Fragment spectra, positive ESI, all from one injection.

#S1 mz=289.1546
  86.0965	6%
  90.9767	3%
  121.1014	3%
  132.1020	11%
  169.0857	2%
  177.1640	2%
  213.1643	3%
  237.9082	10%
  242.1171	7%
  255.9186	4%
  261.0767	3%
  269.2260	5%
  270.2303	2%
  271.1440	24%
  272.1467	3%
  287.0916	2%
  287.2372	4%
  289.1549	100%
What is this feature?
C16H21N2O3+; most likely C16H20N2O3 as [M+H]+. No structure assigned. Estimated probability 0.79. Elutes at 3.3 min.
Assigned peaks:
  m/z 86.0965 C5H12N+
  m/z 121.1014 C9H13+
  m/z 132.1020 C6H14NO2+
  m/z 169.0857 C9H13O3+
  m/z 177.1640 C13H21+
  m/z 242.1171 C15H16NO2+
  m/z 271.1440 C16H19N2O2+
  m/z 289.1549 precursor

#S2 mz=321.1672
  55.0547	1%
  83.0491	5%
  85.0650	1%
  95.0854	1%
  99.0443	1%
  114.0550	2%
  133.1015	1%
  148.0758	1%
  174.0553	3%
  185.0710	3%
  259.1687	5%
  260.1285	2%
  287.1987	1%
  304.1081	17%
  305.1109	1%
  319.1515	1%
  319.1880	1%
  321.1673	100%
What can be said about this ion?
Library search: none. No confident formula. Fragments with one fitting formula: 133.1015 C10H13+, 114.0550 C5H8NO2+, 99.0443 C5H7O2+, 95.0854 C7H11+, 85.0650 C5H9O+, 83.0491 C5H7O+, 55.0547 C4H7+. Elutes at 3.3 min.

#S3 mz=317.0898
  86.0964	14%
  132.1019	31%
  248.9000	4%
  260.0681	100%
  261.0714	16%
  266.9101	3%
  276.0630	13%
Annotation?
[M+Na]+ of C17H14N2O3; a weak lead is cyclopenin, CN1C(=O)c2ccccc2N=C(O)C12OC2c1ccccc1 or something close to it. Another ion of the same compound would help confirm this. Estimated probability 0.69. Elutes at 3.1 min.
Assigned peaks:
  m/z 260.0681 C15H11NNaO2+
  m/z 276.0630 C15H11NNaO3+

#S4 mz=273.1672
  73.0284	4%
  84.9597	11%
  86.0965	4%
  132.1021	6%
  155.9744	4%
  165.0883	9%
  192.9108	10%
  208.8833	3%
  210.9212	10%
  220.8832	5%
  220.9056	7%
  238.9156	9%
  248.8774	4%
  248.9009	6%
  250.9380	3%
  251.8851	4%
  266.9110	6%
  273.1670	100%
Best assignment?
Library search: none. No confident formula. Fragments with one fitting formula: 86.0965 C5H12N+, 73.0284 C3H5O2+. Elutes at 2.4 min.

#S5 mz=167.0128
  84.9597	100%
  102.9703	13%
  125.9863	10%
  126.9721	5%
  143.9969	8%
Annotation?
Likely inorganic or metal-containing ion. Estimated probability 0.80. Elutes at 2.8 min.

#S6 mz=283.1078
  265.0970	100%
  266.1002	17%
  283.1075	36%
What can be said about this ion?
C16H15N2O3+; most likely C16H14N2O3 as [M+H]+. No structure assigned. Estimated probability 0.88. Elutes at 3.1 min.
Structure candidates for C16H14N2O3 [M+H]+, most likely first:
  Saphenic acid methyl ester, COC(=O)c1cccc2nc3c(C(C)O)cccc3nc12 0.28
  other 0.72
Assigned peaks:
  m/z 265.0970 C16H13N2O2+
  m/z 283.1075 precursor

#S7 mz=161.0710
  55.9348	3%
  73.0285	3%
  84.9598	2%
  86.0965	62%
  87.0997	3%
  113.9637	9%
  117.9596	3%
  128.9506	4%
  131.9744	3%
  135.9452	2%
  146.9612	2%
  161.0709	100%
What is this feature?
Ion formula probably C9H9N2O+. This spectrum alone may not be enough to confirm it. Elutes at 2.3 min.

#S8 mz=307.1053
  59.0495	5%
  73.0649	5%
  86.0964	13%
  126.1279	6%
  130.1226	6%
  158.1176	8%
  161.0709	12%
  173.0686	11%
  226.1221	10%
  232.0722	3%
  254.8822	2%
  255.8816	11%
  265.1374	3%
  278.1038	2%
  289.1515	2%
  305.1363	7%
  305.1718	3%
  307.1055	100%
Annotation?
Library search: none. No confident formula. Fragments with one fitting formula: 158.1176 C8H16NO2+, 130.1226 C7H16NO+, 126.1279 C8H16N+, 86.0964 C5H12N+, 73.0649 C4H9O+, 59.0495 C3H7O+. Elutes at 3.2 min.

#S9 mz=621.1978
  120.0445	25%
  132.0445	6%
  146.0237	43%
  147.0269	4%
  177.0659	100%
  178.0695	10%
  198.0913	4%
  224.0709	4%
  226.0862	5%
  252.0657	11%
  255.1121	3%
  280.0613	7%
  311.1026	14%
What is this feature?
Ion formula probably C34H29N4O8+. Estimated probability 0.75. Elutes at 2.6 min.
Structure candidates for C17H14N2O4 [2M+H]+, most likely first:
  Cyclopenol, CN1C(=O)c2ccccc2N=C(O)C12OC2c1cccc(O)c1 0.30
  other 0.70
Assigned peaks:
  m/z 120.0445 C7H6NO+
  m/z 132.0445 C8H6NO+
  m/z 177.0659 C9H9N2O2+
  m/z 198.0913 C13H12NO+
  m/z 226.0862 C14H12NO2+
  m/z 252.0657 C15H10NO3+
  m/z 280.0613 C16H10NO4+
  m/z 311.1026 C17H15N2O4+

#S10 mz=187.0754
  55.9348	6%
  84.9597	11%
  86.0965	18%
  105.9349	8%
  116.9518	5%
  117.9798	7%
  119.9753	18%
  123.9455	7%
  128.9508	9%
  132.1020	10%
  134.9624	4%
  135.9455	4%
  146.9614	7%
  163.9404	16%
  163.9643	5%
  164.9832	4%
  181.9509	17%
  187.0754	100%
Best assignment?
Likely inorganic or metal-containing ion. Estimated probability 0.80. Elutes at 2.4 min.

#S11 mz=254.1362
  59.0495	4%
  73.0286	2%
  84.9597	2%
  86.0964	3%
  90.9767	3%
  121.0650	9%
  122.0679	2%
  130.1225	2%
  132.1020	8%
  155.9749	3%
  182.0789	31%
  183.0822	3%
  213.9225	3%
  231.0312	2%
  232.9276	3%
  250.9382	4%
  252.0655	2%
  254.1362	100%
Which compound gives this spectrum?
Ion formula probably C11H21NNaO4+. Estimated probability 0.53. Elutes at 2.3 min.
Assigned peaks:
  m/z 59.0495 C3H7O+
  m/z 73.0286 C3H5O2+
  m/z 86.0964 C5H12N+
  m/z 121.0650 C8H9O+
  m/z 130.1225 C7H16NO+
  m/z 132.1020 C6H14NO2+
  m/z 182.0789 C7H13NNaO3+
  m/z 254.1362 precursor

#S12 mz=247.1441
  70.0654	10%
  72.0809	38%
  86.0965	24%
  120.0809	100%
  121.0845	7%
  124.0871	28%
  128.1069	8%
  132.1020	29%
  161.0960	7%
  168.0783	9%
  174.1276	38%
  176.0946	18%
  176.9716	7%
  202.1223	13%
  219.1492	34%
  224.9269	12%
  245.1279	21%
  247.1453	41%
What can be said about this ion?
Ion formula probably C14H19N2O2+. Likely class: Carboxylic acids and derivatives. Estimated probability 0.80. Elutes at 2.8 min.
Assigned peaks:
  m/z 70.0654 C4H8N+
  m/z 72.0809 C4H10N+
  m/z 86.0965 C5H12N+
  m/z 120.0809 C8H10N+
  m/z 128.1069 C7H14NO+
  m/z 132.1020 C6H14NO2+
  m/z 161.0960 C11H13O+
  m/z 174.1276 C12H16N+
  m/z 176.0946 C10H12N2O+•
  m/z 202.1223 C13H16NO+
  m/z 219.1492 C13H19N2O+
  m/z 247.1453 precursor

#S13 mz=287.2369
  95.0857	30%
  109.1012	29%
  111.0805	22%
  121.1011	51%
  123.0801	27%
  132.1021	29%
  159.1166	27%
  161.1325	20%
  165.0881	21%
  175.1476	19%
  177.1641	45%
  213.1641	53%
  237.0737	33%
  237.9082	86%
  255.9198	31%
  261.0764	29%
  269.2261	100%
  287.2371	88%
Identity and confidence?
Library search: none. No confident formula. Precursor loses H2O to 269.2261. Fragments with one fitting formula: 161.1325 C12H17+, 159.1166 C12H15+, 123.0801 C8H11O+, 121.1011 C9H13+, 111.0805 C7H11O+, 109.1012 C8H13+, 95.0857 C7H11+. Elutes at 3.2 min.

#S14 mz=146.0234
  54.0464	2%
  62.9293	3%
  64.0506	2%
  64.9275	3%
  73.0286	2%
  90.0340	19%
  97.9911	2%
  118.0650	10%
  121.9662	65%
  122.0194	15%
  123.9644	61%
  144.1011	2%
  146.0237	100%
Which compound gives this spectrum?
Composition C8H4NO2+; not identified further. Possibly formed in the source. Some main peaks are unassigned, so the spectrum may be mixed. Elutes at 2.6 min.

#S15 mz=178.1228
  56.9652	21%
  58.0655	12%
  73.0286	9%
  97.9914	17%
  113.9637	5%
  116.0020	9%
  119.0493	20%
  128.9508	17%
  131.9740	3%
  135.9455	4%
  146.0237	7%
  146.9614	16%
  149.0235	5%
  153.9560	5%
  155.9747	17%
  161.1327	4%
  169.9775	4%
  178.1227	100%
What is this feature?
Ion formula probably C11H16NO+. Elutes at 3.2 min.

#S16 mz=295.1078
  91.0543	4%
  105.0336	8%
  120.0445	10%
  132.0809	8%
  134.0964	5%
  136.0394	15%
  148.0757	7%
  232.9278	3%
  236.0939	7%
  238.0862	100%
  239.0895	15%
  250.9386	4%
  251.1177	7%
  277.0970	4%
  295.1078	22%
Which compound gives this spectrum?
Likely cyclopenin, CN1C(=O)c2ccccc2N=C(O)C12OC2c1ccccc1 or a close isomer (C17H14N2O3, [M+H]+). Estimated probability 0.75. Elutes at 3.1 min.
Structure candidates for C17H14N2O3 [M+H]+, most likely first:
  cyclopenin, CN1C(=O)c2ccccc2N=C(O)C12OC2c1ccccc1 0.46
  7-hydroxy-3,10-dehydrocyclopeptine, CN1C(=O)c2cc(O)ccc2NC(=O)C1=Cc1ccccc1 0.25
  CN1C(=O)c2ccccc2NC(=O)C1=Cc1cccc(O)c1 0.05
  other 0.24
Assigned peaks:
  m/z 91.0543 C7H7+
  m/z 105.0336 C7H5O+
  m/z 120.0445 C7H6NO+
  m/z 132.0809 C9H10N+
  m/z 136.0394 C7H6NO2+
  m/z 148.0757 C9H10NO+
  m/z 238.0862 C15H12NO2+
  m/z 251.1177 C16H15N2O+
  m/z 277.0970 C17H13N2O2+
  m/z 295.1078 precursor

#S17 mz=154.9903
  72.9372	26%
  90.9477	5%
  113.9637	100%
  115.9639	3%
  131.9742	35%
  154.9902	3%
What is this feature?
Likely inorganic or metal-containing ion. Estimated probability 0.80. Elutes at 2.9 min.

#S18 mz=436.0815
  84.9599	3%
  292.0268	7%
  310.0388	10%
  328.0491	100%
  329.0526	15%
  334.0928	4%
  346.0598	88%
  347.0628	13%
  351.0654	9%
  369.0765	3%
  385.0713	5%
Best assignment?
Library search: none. Ranked ion formulas (unconfirmed): C18H18N3O8S+ 0.42. Elutes at 2.7 min.

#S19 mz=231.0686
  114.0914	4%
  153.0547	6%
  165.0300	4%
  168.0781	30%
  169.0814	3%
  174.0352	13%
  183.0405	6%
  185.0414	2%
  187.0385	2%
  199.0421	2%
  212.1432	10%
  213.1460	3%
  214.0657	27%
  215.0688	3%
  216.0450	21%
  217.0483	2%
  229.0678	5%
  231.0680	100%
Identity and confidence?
Ion formula probably C10H15O4S+. This spectrum alone may not be enough to confirm it. Estimated probability 0.84. Elutes at 2.8 min.
Structure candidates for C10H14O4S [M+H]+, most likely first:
  1,2,3-trimethoxy-5-methylsulfinylbenzene, COc1cc(S(C)=O)cc(OC)c1OC 0.10
  COc1cc(OC)c([S+](C)[O-])cc1OC (in silico) 0.06
  other 0.84
Assigned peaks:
  m/z 153.0547 C8H9O3+
  m/z 168.0781 C9H12O3+•
  m/z 199.0421 C9H11O3S+
  m/z 214.0657 C10H14O3S+•
  m/z 216.0450 C9H12O4S+•
  m/z 231.0680 precursor

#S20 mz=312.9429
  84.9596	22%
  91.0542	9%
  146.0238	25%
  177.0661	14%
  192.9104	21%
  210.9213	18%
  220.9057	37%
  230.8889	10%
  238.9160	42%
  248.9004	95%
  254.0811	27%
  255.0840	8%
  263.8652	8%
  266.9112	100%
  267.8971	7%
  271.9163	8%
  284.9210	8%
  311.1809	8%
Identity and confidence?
Likely inorganic or metal-containing ion. Estimated probability 0.80. Elutes at 2.5 min.

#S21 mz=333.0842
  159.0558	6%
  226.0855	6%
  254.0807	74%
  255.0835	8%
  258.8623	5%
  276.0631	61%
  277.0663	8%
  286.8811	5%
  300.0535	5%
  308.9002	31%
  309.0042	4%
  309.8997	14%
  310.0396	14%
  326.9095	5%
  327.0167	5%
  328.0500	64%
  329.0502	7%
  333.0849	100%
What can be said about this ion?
Composition C17H14N2NaO4+; not identified further. Another ion of the same compound would help confirm this. Elutes at 2.6 min.

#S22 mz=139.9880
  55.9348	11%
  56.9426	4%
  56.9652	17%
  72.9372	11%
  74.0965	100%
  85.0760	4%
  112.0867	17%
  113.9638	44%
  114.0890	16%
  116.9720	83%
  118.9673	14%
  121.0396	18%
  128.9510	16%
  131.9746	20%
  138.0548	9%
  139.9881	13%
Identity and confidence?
Likely inorganic or metal-containing ion. Estimated probability 0.80. Elutes at 3.4 min.

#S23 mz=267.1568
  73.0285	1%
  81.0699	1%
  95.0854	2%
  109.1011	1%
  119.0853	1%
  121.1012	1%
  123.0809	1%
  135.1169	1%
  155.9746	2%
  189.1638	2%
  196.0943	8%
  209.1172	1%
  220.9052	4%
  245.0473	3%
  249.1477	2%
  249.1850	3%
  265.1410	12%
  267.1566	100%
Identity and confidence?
Ion formula probably C13H24NaO4+. Elutes at 3.0 min.

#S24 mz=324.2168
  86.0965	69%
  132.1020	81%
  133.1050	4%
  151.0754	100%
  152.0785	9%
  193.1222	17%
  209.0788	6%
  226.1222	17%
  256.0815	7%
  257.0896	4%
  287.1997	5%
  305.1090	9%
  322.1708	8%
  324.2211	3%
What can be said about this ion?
[M+H]+ of C18H29NO4; a weak lead is JA-L-Ile, CCC=CCC1C(=O)CCC1CC(=O)NC(C(=O)O)C(C)CC or something close to it. Likely class: Carboxylic acids and derivatives. Estimated probability 0.51. Elutes at 3.3 min.
Structure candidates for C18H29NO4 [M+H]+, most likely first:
  JA-L-Ile, CCC=CCC1C(=O)CCC1CC(=O)NC(C(=O)O)C(C)CC 0.45
  CCC=CCC1C(=O)CCC1CC(=O)NC(CC(C)C)C(=O)O 0.15
  other 0.40
Assigned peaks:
  m/z 86.0965 C5H12N+
  m/z 132.1020 C6H14NO2+
  m/z 151.0754 C9H11O2+
  m/z 193.1222 C12H17O2+
  m/z 226.1222 C15H16NO+

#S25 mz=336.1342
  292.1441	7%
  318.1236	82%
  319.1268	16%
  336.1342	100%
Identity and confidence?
C19H18N3O3+; most likely C19H17N3O3 as [M+H]+. No structure assigned. Estimated probability 0.85. Elutes at 3.0 min.
Assigned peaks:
  m/z 292.1441 C18H18N3O+
  m/z 318.1236 C19H16N3O2+
  m/z 336.1342 precursor

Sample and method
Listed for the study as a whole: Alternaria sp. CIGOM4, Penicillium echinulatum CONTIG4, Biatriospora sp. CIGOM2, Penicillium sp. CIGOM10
Mass spectrometer: Q Exactive Plus
Material: rice culture organic extract
Project: CIGOM SELECTED 15 g 20210726 MASSIVE
MassIVE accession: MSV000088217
